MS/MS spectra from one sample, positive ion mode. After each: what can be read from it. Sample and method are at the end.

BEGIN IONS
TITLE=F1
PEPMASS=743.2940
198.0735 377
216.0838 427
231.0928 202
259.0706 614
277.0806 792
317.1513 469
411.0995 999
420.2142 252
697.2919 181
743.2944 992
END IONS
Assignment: Precursor loses CH2O2 to 697.2919. Elutes at 271 s.

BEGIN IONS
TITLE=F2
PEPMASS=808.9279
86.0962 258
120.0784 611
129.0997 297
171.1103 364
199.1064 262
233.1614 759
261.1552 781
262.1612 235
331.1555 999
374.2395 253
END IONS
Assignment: Fragments with one fitting formula: 86.0962 C5H12N+. Commonly read as 86.0962 (leucine or isoleucine immonium), though other structures fit. Elutes at 294 s.

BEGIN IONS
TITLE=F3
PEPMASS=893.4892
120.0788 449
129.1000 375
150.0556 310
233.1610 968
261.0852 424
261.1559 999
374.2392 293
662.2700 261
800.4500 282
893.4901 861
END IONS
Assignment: Unknown. Elutes at 299 s.

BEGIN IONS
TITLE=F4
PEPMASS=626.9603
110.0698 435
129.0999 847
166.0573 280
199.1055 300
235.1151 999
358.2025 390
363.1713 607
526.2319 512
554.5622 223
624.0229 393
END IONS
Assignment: No confident match or formula. Elutes at 273 s.

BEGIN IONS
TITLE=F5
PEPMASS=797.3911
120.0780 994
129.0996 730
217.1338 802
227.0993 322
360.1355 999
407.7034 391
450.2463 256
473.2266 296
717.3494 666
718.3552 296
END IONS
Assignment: Unassigned. Elutes at 307 s.

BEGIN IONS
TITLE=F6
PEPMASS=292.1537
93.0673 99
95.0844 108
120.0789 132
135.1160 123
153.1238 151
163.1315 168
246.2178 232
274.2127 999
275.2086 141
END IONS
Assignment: Fragments with one fitting formula: 163.1315 C8H19O3+, 135.1160 C10H15+. Elutes at 283 s.

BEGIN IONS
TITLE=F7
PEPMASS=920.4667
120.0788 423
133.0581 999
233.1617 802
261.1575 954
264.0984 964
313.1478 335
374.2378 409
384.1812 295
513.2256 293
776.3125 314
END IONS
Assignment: No confident match or formula. Elutes at 296 s.

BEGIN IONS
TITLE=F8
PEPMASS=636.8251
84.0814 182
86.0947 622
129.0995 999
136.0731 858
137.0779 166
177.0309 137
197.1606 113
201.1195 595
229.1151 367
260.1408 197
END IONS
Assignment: Fragments with one fitting formula: 86.0947 C5H12N+, 84.0814 C5H10N+. Commonly read as 86.0947 (leucine or isoleucine immonium), 84.0814 (lysine or pipecolate immonium), though other structures fit. Elutes at 302 s.

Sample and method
Source given for the study: food metagenome
MS platform: maXis
Study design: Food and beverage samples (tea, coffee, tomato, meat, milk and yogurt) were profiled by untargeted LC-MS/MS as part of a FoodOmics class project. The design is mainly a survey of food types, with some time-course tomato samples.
Extract: ethanol
Material: turkey
Method: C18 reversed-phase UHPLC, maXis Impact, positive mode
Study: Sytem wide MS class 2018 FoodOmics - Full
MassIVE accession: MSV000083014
